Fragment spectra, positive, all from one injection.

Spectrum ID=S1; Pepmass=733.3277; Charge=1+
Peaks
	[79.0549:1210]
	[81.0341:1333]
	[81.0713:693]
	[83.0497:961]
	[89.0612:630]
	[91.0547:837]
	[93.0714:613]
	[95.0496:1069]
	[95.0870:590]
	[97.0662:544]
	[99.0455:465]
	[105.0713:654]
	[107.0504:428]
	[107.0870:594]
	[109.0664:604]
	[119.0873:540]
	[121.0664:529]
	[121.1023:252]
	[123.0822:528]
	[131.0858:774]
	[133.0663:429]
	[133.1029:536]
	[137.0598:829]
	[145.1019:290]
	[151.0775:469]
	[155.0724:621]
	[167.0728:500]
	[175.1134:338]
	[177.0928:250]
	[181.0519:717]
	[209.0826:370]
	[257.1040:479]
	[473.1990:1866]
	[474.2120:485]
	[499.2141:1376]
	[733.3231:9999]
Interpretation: Fragments with one fitting formula: 145.1019 C11H13+, 131.0858 C10H11+, 95.0496 C6H7O+, 91.0547 C7H7+, 83.0497 C5H7O+, 81.0341 C5H5O+, 79.0549 C6H7+. Possible markers: 91.0547 (benzyl or tropylium). RT 3.9 min.

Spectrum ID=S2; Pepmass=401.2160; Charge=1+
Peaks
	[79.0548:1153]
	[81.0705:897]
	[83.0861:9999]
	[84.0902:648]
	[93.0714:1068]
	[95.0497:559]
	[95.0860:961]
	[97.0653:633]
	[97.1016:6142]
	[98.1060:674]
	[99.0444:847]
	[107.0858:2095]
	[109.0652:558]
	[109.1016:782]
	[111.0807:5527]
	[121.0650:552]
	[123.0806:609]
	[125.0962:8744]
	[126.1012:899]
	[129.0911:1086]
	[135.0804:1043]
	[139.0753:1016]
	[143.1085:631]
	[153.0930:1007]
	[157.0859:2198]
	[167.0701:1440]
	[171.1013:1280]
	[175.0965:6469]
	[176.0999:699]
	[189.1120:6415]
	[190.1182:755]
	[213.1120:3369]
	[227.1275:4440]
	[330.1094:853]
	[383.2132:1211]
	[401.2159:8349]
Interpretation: Best ion formula, uncertain: C20H33O8+. Estimated probability 0.70. RT 3.8 min.
Peaks: m/z 401.2159 precursor | m/z 227.1275 C12H19O4+ | m/z 213.1120 C11H17O4+ | m/z 189.1120 C9H17O4+ | m/z 175.0965 C8H15O4+ | m/z 171.1013 C9H15O3+ | m/z 167.0701 C9H11O3+ | m/z 157.0859 C8H13O3+ | m/z 139.0753 C8H11O2+ | m/z 129.0911 C7H13O2+ | m/z 121.0650 C8H9O+ | m/z 111.0807 C7H11O+ | m/z 109.1016 C8H13+ | m/z 109.0652 C7H9O+ | m/z 107.0858 C8H11+ | m/z 99.0444 C5H7O2+ | m/z 97.1016 C7H13+ | m/z 97.0653 C6H9O+ | m/z 95.0860 C7H11+ | m/z 95.0497 C6H7O+ | m/z 83.0861 C6H11+ | m/z 81.0705 C6H9+ | m/z 79.0548 C6H7+

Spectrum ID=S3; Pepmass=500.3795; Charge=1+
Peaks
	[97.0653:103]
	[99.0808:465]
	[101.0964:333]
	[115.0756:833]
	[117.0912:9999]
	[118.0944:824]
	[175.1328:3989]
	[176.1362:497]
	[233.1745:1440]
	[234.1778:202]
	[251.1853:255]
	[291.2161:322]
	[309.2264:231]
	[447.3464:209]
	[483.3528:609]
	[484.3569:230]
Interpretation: Likely PPG (8), CC(O)COC(C)COC(C)COC(C)COC(C)COC(C)COC(C)COC(C)CO (C24H50O9, [M+NH4]+). Estimated probability 0.77. RT 3.9 min.
Ranked candidates for C24H50O9 [M+NH4]+: PPG (8), CC(O)COC(C)COC(C)COC(C)COC(C)COC(C)COC(C)COC(C)CO (0.77) | OCCCOCCCOCCCOCCCOCCCOCCCOCCCOCCCO (0.05) | CC(O)COC(C)COC(C)COC(C)COCC(C)OCC(C)OCC(C)OCC(C)O (0.04) | none of these (0.14)
Peaks: m/z 483.3528 C24H51O9+ | m/z 233.1745 C12H25O4+ | m/z 175.1328 C9H19O3+ | m/z 117.0912 C6H13O2+ | m/z 115.0756 C6H11O2+ | m/z 99.0808 C6H11O+

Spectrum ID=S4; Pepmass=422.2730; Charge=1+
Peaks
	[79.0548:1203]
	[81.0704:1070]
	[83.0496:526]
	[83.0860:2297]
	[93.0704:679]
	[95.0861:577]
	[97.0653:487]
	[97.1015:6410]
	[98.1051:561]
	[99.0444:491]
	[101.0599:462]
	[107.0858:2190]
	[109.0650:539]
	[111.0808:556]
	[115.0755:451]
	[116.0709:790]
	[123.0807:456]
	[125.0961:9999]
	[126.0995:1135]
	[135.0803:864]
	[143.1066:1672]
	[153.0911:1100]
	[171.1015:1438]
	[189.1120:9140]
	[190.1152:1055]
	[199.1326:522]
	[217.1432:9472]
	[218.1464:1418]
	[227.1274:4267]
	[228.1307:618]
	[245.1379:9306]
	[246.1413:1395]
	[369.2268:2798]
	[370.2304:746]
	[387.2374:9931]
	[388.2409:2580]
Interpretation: Best ion formula, uncertain: C20H40NO8+. RT 3.8 min.
Peaks: m/z 387.2374 C20H35O7+ | m/z 369.2268 C20H33O6+ | m/z 245.1379 C12H21O5+ | m/z 227.1274 C12H19O4+ | m/z 217.1432 C11H21O4+ | m/z 199.1326 C11H19O3+ | m/z 189.1120 C9H17O4+ | m/z 171.1015 C9H15O3+ | m/z 153.0911 C9H13O2+ | m/z 143.1066 C8H15O2+ | m/z 115.0755 C6H11O2+ | m/z 111.0808 C7H11O+ | m/z 109.0650 C7H9O+ | m/z 107.0858 C8H11+ | m/z 101.0599 C5H9O2+ | m/z 99.0444 C5H7O2+ | m/z 97.1015 C7H13+ | m/z 97.0653 C6H9O+ | m/z 95.0861 C7H11+ | m/z 93.0704 C7H9+ | m/z 83.0860 C6H11+ | m/z 83.0496 C5H7O+ | m/z 81.0704 C6H9+ | m/z 79.0548 C6H7+

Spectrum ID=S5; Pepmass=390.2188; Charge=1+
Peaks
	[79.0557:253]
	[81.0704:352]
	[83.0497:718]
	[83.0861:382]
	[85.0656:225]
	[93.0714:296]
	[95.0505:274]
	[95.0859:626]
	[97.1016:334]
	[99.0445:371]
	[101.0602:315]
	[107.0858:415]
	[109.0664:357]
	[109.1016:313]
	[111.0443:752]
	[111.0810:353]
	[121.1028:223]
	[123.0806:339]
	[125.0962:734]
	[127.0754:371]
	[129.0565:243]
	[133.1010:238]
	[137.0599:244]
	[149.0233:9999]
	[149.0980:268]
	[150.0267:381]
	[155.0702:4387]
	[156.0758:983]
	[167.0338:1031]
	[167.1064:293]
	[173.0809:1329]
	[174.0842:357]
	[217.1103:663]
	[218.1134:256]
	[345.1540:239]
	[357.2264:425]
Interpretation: Fragments with one fitting formula: 155.0702 C8H11O3+, 111.0443 C6H7O2+, 95.0859 C7H11+, 83.0497 C5H7O+. RT 3.8 min.

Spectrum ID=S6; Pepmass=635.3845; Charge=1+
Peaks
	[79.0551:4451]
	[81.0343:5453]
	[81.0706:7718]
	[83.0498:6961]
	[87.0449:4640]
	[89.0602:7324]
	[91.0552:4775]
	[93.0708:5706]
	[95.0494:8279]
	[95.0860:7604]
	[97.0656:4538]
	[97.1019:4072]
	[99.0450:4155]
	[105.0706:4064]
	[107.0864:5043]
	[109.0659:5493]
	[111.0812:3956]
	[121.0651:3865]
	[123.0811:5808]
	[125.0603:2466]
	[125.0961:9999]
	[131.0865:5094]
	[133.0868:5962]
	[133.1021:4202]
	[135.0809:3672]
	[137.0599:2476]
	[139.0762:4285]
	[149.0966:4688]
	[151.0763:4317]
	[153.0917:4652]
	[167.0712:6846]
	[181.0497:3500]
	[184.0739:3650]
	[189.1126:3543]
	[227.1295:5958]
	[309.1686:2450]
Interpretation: Fragments with one fitting formula: 153.0917 C9H13O2+, 149.0966 C10H13O+, 125.0603 C7H9O2+, 121.0651 C8H9O+, 111.0812 C7H11O+, 105.0706 C8H9+, 97.1019 C7H13+, 95.0860 C7H11+, 95.0494 C6H7O+, 89.0602 C4H9O2+, 83.0498 C5H7O+, 81.0706 C6H9+, 81.0343 C5H5O+. Possible markers: 89.0602 (polyethylene glycol unit). RT 4.0 min.

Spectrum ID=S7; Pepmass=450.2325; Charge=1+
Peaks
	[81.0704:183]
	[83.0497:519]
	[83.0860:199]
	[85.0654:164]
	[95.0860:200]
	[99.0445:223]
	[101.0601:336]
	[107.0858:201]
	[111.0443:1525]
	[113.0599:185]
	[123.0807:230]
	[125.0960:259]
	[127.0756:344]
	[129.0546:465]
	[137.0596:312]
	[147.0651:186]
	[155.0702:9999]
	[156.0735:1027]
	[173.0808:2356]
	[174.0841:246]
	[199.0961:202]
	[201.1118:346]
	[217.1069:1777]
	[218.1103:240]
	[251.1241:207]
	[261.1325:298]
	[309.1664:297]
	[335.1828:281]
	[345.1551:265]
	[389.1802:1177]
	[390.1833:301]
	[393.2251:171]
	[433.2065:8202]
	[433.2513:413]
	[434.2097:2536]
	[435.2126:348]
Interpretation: Likely 1,4,7,14,17,20-hexaoxacyclohexacosane-8,13,21,26-tetrone, O=C1CCCCC(=O)OCCOCCOC(=O)CCCCC(=O)OCCOCCO1 (C20H32O10, [M+NH4]+). Estimated probability 0.73. RT 3.8 min.
Ranked candidates for C20H32O10 [M+NH4]+: 1,4,7,14,17,20-hexaoxacyclohexacosane-8,13,21,26-tetrone, O=C1CCCCC(=O)OCCOCCOC(=O)CCCCC(=O)OCCOCCO1 (0.73) | none of these (0.27)
Peaks: m/z 433.2065 C20H33O10+ | m/z 389.1802 C18H29O9+ | m/z 217.1069 C10H17O5+ | m/z 173.0808 C8H13O4+ | m/z 155.0702 C8H11O3+ | m/z 129.0546 C6H9O3+ | m/z 111.0443 C6H7O2+ | m/z 83.0497 C5H7O+

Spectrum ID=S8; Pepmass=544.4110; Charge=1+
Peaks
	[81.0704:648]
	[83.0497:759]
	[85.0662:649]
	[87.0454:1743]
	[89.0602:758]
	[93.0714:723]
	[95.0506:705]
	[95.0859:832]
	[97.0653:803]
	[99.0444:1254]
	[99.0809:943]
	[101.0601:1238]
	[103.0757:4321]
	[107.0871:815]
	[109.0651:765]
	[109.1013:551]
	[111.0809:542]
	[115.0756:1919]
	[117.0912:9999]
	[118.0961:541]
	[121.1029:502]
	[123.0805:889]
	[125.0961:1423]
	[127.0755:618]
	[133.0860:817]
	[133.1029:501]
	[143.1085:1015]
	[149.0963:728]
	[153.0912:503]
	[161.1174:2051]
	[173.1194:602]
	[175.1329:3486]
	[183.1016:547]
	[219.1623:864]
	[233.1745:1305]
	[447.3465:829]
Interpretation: Ranked ion formulas (unconfirmed): C32H54N3O4+ 0.83. Assuming C32H54N3O4+: peaks explained: 447.3465 C28H47O4+, 233.1745 C12H25O4+, 183.1016 C10H15O3+, 175.1329 C9H19O3+, 161.1174 C8H17O3+, 153.0912 C9H13O2+, 149.0963 C10H13O+, 127.0755 C7H11O2+, 117.0912 C6H13O2+, 115.0756 C6H11O2+, 111.0809 C7H11O+, 109.1013 C8H13+, 109.0651 C7H9O+, 103.0757 C5H11O2+, 101.0601 C5H9O2+, 99.0809 C6H11O+, 99.0444 C5H7O2+, 97.0653 C6H9O+, 95.0859 C7H11+, 83.0497 C5H7O+, 81.0704 C6H9+. RT 3.9 min.

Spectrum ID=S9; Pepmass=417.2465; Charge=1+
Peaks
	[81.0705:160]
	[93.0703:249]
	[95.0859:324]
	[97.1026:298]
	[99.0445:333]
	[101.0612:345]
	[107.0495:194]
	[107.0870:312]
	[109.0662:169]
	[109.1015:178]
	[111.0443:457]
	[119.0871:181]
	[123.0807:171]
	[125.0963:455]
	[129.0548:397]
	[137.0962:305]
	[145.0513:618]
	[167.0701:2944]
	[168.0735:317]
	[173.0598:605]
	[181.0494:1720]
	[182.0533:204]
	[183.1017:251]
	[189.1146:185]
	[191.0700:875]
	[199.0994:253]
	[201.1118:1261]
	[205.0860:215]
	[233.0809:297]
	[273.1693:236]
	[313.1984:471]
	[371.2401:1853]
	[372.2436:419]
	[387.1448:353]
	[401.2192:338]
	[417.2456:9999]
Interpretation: Ion C19H38NaO8+, likely [M+Na]+ of C19H38O8; structure open. Another ion of the same compound would help confirm this. Estimated probability 0.73. RT 3.9 min.
Peaks: m/z 417.2456 precursor | m/z 371.2401 C18H36NaO6+ | m/z 313.1984 C15H30NaO5+ | m/z 273.1693 C14H25O5+ | m/z 205.0860 C12H13O3+ | m/z 201.1118 C10H17O4+ | m/z 191.0700 C11H11O3+ | m/z 183.1017 C10H15O3+ | m/z 181.0494 C9H9O4+ | m/z 173.0598 C11H9O2+ | m/z 167.0701 C9H11O3+ | m/z 137.0962 C9H13O+ | m/z 129.0548 C6H9O3+ | m/z 111.0443 C6H7O2+ | m/z 109.1015 C8H13+ | m/z 107.0495 C7H7O+ | m/z 99.0445 C5H7O2+ | m/z 95.0859 C7H11+ | m/z 93.0703 C7H9+ | m/z 81.0705 C6H9+

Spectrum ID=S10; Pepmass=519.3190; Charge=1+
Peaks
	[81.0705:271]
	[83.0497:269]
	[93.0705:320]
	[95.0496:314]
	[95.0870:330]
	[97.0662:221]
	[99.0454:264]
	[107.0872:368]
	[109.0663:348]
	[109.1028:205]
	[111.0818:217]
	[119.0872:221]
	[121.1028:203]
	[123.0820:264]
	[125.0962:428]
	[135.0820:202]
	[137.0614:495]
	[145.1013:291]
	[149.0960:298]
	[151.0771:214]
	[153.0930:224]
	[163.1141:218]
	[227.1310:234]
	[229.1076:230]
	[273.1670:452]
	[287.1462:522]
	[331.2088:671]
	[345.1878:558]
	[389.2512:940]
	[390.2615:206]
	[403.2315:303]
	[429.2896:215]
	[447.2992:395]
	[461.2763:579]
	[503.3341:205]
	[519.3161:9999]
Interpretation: Fragments with one fitting formula: 149.0960 C10H13O+, 145.1013 C11H13+, 95.0496 C6H7O+, 93.0705 C7H9+, 83.0497 C5H7O+, 81.0705 C6H9+. RT 3.9 min.

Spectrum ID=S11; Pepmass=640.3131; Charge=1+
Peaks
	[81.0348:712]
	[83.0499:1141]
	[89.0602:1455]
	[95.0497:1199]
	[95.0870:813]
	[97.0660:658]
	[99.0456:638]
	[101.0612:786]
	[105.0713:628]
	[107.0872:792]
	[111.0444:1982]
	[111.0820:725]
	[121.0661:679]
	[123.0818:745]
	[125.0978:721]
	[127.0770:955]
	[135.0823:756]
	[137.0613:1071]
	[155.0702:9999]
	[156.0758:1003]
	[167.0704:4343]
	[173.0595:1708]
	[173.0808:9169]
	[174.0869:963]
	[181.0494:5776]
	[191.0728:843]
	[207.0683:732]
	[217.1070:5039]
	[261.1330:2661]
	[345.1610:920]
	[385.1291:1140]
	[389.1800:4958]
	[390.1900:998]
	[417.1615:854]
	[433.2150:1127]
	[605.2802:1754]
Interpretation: Fragments with one fitting formula: 155.0702 C8H11O3+, 111.0444 C6H7O2+, 95.0497 C6H7O+, 89.0602 C4H9O2+, 83.0499 C5H7O+. RT 3.9 min.

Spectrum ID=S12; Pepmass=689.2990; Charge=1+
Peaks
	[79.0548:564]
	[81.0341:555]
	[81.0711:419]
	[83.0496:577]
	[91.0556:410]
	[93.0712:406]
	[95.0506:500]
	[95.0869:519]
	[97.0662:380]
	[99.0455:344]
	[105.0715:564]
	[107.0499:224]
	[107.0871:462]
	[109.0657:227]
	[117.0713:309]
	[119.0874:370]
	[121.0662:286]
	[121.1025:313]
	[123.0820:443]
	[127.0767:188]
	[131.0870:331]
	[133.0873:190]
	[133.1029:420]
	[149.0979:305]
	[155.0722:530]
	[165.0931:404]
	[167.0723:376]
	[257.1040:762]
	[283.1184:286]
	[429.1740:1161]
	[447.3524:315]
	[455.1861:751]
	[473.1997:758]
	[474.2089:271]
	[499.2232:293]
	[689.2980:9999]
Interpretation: Fragments with one fitting formula: 107.0499 C7H7O+, 83.0496 C5H7O+, 81.0341 C5H5O+, 79.0548 C6H7+. RT 3.9 min.

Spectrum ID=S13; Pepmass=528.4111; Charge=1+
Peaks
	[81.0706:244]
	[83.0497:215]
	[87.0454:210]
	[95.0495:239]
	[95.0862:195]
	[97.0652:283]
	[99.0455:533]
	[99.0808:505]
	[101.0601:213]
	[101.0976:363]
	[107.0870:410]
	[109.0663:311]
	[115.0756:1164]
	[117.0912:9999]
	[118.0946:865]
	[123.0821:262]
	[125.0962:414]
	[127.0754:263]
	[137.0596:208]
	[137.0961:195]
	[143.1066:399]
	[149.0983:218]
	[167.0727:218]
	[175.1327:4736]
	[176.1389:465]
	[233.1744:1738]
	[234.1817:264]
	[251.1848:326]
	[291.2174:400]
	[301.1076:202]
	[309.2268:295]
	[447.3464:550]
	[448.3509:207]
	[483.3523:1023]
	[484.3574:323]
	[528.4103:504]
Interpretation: Ion C26H58NO9+, likely [M+NH4]+ of C26H54O9; structure open. A better scan would help confirm this. Estimated probability 0.79. RT 3.9 min.
Ranked candidates for C26H54O9 [M+NH4]+: CCOCC(C)OCC(C)OCC(C)OCC(C)OCC(C)OCC(C)OCC(C)OCC(C)O (0.19) | CCOC(C)COC(C)COC(C)COC(C)COC(C)COC(C)COC(C)COC(C)CO (0.12) | none of these (0.69)
Peaks: m/z 528.4103 precursor | m/z 483.3523 C24H51O9+ | m/z 233.1744 C12H25O4+ | m/z 175.1327 C9H19O3+ | m/z 117.0912 C6H13O2+ | m/z 115.0756 C6H11O2+ | m/z 99.0808 C6H11O+

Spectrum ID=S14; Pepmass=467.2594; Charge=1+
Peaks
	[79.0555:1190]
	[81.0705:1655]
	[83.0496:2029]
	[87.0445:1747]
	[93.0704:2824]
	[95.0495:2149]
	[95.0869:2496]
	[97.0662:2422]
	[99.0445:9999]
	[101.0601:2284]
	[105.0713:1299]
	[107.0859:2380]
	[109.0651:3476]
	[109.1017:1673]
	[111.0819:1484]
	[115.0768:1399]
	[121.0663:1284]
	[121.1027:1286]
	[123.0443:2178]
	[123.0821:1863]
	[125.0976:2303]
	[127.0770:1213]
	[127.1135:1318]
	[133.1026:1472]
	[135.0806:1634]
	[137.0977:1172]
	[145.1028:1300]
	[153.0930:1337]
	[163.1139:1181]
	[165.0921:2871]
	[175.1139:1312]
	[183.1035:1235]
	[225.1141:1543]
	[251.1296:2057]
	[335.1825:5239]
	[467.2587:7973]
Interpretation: Fragments with one fitting formula: 123.0443 C7H7O2+, 109.1017 C8H13+, 109.0651 C7H9O+, 107.0859 C8H11+, 101.0601 C5H9O2+, 99.0445 C5H7O2+, 95.0495 C6H7O+, 93.0704 C7H9+, 87.0445 C4H7O2+, 83.0496 C5H7O+, 81.0705 C6H9+. Ranked ion formulas (unconfirmed): C20H39N2O10+ 0.19. RT 3.9 min.

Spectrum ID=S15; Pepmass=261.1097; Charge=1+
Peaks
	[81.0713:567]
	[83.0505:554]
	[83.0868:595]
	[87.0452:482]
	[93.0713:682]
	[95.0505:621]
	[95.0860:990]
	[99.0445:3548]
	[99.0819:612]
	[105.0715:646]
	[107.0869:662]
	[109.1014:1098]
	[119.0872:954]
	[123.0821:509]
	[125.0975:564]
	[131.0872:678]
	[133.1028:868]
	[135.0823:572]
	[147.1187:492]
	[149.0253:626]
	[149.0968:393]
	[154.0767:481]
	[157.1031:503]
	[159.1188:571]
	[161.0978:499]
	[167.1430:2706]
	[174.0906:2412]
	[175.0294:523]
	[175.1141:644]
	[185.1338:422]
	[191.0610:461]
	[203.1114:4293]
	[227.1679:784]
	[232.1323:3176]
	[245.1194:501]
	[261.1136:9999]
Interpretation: Fragments with one fitting formula: 149.0968 C10H13O+, 109.1014 C8H13+, 99.0445 C5H7O2+, 95.0860 C7H11+. RT 3.9 min.

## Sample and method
Listed for the study as a whole: Homo sapiens, environmental samples
MS platform: Orbitrap (Q-Exactive)
Preparation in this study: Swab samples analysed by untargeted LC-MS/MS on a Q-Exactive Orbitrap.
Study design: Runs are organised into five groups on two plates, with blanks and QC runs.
Sample metadata: material: swab
Accession: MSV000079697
